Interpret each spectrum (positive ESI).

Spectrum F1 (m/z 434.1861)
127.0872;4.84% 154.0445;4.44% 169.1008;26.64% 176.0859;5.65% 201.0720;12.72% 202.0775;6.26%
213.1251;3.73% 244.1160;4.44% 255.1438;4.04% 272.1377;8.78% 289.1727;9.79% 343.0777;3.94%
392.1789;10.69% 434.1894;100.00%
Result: Tentatively Acetophenazine, CC(=O)c1ccc2c(c1)N(CCCN1CCN(CCO)CC1)c1ccccc1S2 or a related isomer (C23H29N3O2S, [M+Na]+). A better scan would help confirm this. Retention 39 s.
Possible structures for C23H29N3O2S [M+Na]+ (probability): Acetophenazine, CC(=O)c1ccc2c(c1)N(CCCN1CCN(CCO)CC1)c1ccccc1S2, p=31%; not listed, p=69%
Assigned peaks: 434.1894 = C23H29N3NaO2S+ precursor; 392.1789 = C23H26N3OS+ (H3NaO lost); 289.1727 = C17H25N2S+ (C6H4NNaO2 lost); 272.1377 = C13H19N3NaO2+ (C10H10S lost); 244.1160 = C15H18NS+ (C8H11N2NaO2 lost); 213.1251 = C13H18NaO+; 176.0859 = C6H14N3OS+; 169.1008 = C13H13+; 154.0445 = C8H10OS+•; 127.0872 = C6H11N2O+

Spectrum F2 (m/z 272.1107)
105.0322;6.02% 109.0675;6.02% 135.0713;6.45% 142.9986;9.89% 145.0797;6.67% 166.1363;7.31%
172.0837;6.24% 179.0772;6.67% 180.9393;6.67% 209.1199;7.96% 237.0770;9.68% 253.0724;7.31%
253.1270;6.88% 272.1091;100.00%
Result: Tentative composition C10H19NNaO6+. Another ion of the same compound would help confirm this. Retention 40 s.

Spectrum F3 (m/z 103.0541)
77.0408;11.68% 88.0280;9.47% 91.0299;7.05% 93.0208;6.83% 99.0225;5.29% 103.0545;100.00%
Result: Tentative composition C8H7+. A better scan would help confirm this. Retention 41 s.

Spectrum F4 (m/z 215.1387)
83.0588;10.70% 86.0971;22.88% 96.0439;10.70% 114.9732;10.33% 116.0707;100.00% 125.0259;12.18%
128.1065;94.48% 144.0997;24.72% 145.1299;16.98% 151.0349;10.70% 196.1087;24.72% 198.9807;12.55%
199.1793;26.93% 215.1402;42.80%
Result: Ion C10H19N2O3+, likely [M+H]+ of C10H18N2O3; structure open. A better scan would help confirm this. Retention 43 s.
Assigned peaks: 215.1402 = C10H19N2O3+ precursor; 128.1065 = C7H14NO+ (C3H5NO2 lost); 116.0707 = C5H10NO2+ (C5H9NO lost); 96.0439 = C5H6NO+ (C5H13NO2 lost); 86.0971 = C5H12N+ (C5H7NO3 lost)

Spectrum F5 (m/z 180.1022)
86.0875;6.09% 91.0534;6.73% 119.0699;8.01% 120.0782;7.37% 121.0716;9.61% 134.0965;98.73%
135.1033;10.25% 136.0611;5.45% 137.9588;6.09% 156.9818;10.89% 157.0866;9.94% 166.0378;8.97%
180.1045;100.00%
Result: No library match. Formula candidates: C10H14NO2+ (score 0.13, explains 24%). Losses from the precursor: CH2O2 to 134.0965. Small ions: 134.0965 C9H12N+. Retention 44 s.

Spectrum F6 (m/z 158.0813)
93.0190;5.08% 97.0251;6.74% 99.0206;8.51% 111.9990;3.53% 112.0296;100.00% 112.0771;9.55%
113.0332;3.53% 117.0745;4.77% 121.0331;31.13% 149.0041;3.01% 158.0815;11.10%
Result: Tentative composition C7H12NO3+. A better scan would help confirm this. Some main peaks are unassigned, so the spectrum may be mixed. Retention 45 s.

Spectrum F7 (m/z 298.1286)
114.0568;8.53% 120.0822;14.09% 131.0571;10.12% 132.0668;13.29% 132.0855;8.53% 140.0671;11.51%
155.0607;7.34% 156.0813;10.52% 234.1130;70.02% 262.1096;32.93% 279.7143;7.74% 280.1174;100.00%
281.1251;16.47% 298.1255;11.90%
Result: Ion C14H20NO6+, likely [M+H]+ of C14H19NO6; structure open. Retention 48 s.
Assigned peaks: 298.1255 = C14H20NO6+ precursor; 281.1251 = C14H19NO5+•; 280.1174 = C14H18NO5+ (H2O lost); 234.1130 = C13H16NO3+ (CH2O2 + H2O lost); 156.0813 = C11H10N+ (C3H10O6 lost)

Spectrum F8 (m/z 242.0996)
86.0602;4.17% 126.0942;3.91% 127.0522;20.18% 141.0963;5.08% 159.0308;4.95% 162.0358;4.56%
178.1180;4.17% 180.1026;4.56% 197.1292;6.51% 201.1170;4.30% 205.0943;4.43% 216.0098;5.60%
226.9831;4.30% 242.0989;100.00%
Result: The ion is C9H17NNaO5+. A better scan would help confirm this. Retention 54 s.

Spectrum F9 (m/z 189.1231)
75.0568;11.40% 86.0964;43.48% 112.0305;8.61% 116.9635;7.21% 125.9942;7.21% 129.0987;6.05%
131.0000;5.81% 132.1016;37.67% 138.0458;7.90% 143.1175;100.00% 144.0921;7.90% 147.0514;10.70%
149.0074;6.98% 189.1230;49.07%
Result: Ion C8H17N2O3+, likely [M+H]+ of C8H16N2O3; structure open. Class: Carboxylic acids and derivatives. A better scan would help confirm this. Retention 56 s.
Possible structures for C8H16N2O3 [M+H]+ (probability): Gly-Leu, CC(C)CC(NC(=O)CN)C(=O)O, p=30%; Gly-Ile, CCC(C)C(NC(=O)CN)C(=O)O, p=10%; not listed, p=60%
Assigned peaks: 189.1230 = C8H17N2O3+ precursor; 143.1175 = C7H15N2O+ (CH2O2 lost); 132.1016 = C6H14NO2+ (C2H3NO lost); 86.0964 = C5H12N+ (C3H5NO3 lost)

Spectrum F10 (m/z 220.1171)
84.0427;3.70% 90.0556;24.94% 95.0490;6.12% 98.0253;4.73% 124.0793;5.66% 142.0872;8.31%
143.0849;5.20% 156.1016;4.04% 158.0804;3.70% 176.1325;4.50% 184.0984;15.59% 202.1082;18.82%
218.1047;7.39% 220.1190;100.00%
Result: Likely pantothenic acid, CC(C)(CO)C(O)C(=O)NCCC(=O)O (C9H17NO5, [M+H]+). A better scan would help confirm this. Retention 62 s.
Possible structures for C9H17NO5 [M+H]+ (probability): pantothenic acid, CC(C)(CO)C(O)C(=O)NCCC(=O)O, p=73%; not listed, p=27%
Assigned peaks: 220.1190 = C9H18NO5+ precursor; 202.1082 = C9H16NO4+ (H2O lost); 158.0804 = C7H12NO3+ (C2H6O2 lost); 156.1016 = C8H14NO2+ (CH2O2 + H2O lost); 142.0872 = C7H12NO2+ (C2H6O3 lost); 95.0490 = C6H7O+ (C3H11NO4 lost); 90.0556 = C3H8NO2+ (C6H10O3 lost)

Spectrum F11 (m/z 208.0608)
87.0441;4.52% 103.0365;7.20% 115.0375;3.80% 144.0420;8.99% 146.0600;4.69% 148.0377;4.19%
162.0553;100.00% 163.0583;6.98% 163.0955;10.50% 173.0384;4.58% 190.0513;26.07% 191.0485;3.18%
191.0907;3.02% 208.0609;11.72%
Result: Ion C10H10NO4+, likely [M+H]+ of C10H9NO4; structure open. A better scan would help confirm this. Retention 62 s.
Possible structures for C10H9NO4 [M+H]+ (probability): 2-(6-hydroxy-2-oxo-1,3-dihydroindol-3-yl)acetic acid, O=C(O)CC1C(=O)Nc2cc(O)ccc21, p=11%; 2-(7-hydroxy-2-oxo-1,3-dihydroindol-3-yl)acetic acid, O=C(O)CC1C(=O)Nc2c(O)cccc21, p=5%; 2-(5-hydroxy-2-oxo-1,3-dihydroindol-3-yl)acetic acid, O=C(O)CC1C(=O)Nc2ccc(O)cc21 (in silico), p=5%; not listed, p=79%
Assigned peaks: 208.0609 = C10H10NO4+ precursor; 162.0553 = C9H8NO2+ (CH2O2 lost); 146.0600 = C9H8NO+ (CH2O3 lost); 87.0441 = C4H7O2+ (C6H3NO2 lost)

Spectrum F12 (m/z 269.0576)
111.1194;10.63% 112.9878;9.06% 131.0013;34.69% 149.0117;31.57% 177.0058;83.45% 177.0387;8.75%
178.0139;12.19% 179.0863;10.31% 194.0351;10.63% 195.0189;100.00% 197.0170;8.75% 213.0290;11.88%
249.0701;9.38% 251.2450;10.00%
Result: Likely metal adduct ion. A better scan would help confirm this. Retention 88 s.

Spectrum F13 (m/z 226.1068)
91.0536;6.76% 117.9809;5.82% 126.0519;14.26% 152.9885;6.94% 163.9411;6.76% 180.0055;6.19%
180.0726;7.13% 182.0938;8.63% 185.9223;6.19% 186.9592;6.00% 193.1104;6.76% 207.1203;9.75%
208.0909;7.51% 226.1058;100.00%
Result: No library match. No formula scored well. Retention 95 s.

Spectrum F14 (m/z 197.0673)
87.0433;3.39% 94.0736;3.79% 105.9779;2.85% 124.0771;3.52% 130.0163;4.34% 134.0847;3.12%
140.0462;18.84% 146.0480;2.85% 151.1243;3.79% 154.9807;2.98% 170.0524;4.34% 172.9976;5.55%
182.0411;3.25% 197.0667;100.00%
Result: The ion is C7H9N4O3+. A better scan would help confirm this. Retention 97 s.

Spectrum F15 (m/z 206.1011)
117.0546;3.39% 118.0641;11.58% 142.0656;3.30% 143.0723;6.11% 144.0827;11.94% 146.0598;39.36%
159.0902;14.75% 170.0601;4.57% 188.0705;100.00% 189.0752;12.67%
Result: Likely Tryptophan, NC(Cc1c[nH]c2ccccc12)C(=O)O (C11H12N2O2, [M+H]+). The selected precursor is its M+1 isotope peak. Retention 97 s.

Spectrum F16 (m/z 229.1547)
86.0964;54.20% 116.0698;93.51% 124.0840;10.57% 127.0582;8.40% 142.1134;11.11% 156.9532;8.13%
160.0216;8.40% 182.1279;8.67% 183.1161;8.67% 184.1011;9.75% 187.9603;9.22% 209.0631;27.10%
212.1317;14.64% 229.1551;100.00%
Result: Tentative composition C11H21N2O3+. Class: Carboxylic acids and derivatives. Retention 104 s.
Assigned peaks: 229.1551 = C11H21N2O3+ precursor; 116.0698 = C5H10NO2+ (C6H11NO lost); 86.0964 = C5H12N+ (C6H9NO3 lost)

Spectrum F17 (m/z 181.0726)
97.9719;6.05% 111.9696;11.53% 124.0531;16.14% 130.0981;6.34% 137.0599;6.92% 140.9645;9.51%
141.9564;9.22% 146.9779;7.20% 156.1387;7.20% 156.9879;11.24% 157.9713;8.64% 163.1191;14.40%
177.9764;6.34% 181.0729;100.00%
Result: Tentative composition C7H9N4O2+. A better scan would help confirm this. Retention 105 s.

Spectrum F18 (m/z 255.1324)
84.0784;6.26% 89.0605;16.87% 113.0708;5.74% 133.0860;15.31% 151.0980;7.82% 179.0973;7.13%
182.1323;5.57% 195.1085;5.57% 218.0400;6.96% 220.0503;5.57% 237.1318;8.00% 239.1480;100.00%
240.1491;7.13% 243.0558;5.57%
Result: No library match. No formula scored well. Small ions: 151.0980 C7H11N4+, 133.0860 C6H13O3+, 113.0708 C5H9N2O+. Often a marker: 133.0860 (polyethylene glycol unit); isomers are possible. Retention 110 s.

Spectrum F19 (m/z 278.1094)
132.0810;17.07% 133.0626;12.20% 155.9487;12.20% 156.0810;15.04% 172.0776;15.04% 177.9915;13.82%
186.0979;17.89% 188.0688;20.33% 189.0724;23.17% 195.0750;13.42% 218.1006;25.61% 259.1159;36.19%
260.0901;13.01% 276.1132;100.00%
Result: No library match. No formula scored well. Retention 112 s.

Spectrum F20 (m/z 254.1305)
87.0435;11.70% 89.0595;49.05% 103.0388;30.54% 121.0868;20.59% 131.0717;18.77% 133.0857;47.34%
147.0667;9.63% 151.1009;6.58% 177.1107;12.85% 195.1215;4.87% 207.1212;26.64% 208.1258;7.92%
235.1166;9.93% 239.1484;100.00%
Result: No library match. No formula scored well. Retention 114 s.

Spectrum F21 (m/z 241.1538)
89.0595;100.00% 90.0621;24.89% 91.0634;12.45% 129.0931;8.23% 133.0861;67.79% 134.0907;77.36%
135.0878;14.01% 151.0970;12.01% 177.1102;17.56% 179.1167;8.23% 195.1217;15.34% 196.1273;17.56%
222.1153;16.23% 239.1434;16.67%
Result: Tentative composition C12H21N2O3+. A better scan would help confirm this. Retention 116 s.

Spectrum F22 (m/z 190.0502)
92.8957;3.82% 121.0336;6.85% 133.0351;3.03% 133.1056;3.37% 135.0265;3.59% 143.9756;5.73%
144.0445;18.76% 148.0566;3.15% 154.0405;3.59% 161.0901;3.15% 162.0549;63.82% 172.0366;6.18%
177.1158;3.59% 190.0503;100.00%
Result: Tentatively Kynurenic acid, O=C(O)c1cc(=O)c2ccccc2[nH]1 (C10H7NO3, [M+H]+). A better scan would help confirm this. Retention 117 s.
Possible structures for C10H7NO3 [M+H]+ (probability): Kynurenic acid, O=C(O)c1cc(=O)c2ccccc2[nH]1, p=52%; 8-hydroxy-2-quinolinecarboxylic acid, O=C(O)c1ccc2cccc(O)c2n1, p=9%; not listed, p=39%
Assigned peaks: 190.0503 = C10H8NO3+ precursor; 162.0549 = C9H8NO2+ (CO lost); 144.0445 = C9H6NO+ (CH2O2 lost)

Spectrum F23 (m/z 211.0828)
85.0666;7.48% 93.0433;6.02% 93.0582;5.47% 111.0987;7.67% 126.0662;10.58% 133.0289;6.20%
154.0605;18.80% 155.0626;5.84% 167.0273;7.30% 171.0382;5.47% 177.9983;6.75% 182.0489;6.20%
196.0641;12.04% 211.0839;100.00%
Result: Tentatively 1,3,7-trimethyluric acid, Cn1c(=O)c2c(nc(O)n2C)n(C)c1=O or a related isomer (C8H10N4O3, [M+H]+). Retention 120 s.

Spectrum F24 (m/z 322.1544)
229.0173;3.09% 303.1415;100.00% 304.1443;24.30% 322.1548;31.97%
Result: Tentative composition C19H20N3O2+. A better scan would help confirm this. Retention 125 s.

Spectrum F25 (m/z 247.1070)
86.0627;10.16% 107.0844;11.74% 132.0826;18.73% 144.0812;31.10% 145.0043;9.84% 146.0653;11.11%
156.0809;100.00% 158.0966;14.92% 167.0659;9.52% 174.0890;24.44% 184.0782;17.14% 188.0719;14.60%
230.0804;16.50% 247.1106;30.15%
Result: Ion C13H15N2O3+, likely [M+H]+ of C13H14N2O3; structure open. A better scan would help confirm this. Retention 125 s.
Assigned peaks: 247.1106 = C13H15N2O3+ precursor; 230.0804 = C13H12NO3+ (NH3 lost); 158.0966 = C11H12N+ (C2H3NO3 lost); 156.0809 = C11H10N+ (C2H5NO3 lost); 144.0812 = C10H10N+ (C3H5NO3 lost)

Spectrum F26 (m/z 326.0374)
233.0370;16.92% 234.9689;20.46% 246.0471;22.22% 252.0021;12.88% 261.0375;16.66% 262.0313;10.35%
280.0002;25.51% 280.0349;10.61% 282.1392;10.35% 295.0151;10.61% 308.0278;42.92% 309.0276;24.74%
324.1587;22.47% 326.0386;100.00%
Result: Likely Urothion, CSc1c(C(O)CO)sc2nc3nc(N)[nH]c(=O)c3nc12 (C11H11N5O3S2, [M+H]+). Retention 125 s.

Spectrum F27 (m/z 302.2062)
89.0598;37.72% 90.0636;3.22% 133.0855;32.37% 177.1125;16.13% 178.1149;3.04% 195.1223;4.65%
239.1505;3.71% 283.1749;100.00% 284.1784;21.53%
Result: Probably not a sample metabolite as such: magnesium adduct ion, MgC16H31O2Na+. Retention 131 s.

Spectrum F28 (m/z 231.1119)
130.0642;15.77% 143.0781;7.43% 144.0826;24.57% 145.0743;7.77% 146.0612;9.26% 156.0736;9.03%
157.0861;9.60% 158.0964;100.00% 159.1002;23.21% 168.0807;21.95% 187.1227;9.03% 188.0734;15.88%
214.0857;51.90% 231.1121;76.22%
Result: Tentatively Tetrahydroharman-3-carboxylic acid, CC1NC(C(=O)O)Cc2c1[nH]c1ccccc21 (C13H14N2O2, [M+H]+). A better scan would help confirm this. Retention 131 s.
Possible structures for C13H14N2O2 [M+H]+ (probability): Tetrahydroharman-3-carboxylic acid, CC1NC(C(=O)O)Cc2c1[nH]c1ccccc21, p=68%; not listed, p=32%
Assigned peaks: 231.1121 = C13H15N2O2+ precursor; 214.0857 = C13H12NO2+ (NH3 lost); 187.1227 = C12H15N2+ (CO2 lost); 168.0807 = C12H10N+ (CH5NO2 lost); 158.0964 = C11H12N+ (C2H3NO2 lost)

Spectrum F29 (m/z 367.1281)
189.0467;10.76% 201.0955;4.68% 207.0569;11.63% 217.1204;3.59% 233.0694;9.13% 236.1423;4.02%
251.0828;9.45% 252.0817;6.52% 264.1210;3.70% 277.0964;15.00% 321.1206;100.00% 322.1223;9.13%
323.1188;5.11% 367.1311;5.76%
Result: Tentative composition C20H19N2O5+. A better scan would help confirm this. Retention 132 s.

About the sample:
Species: Homo sapiens
Acquired on: maXis
Study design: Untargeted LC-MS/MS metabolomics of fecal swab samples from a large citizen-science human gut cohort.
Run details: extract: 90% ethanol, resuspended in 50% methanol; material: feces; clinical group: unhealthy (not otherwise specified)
Project: AmericanGut3K dataset
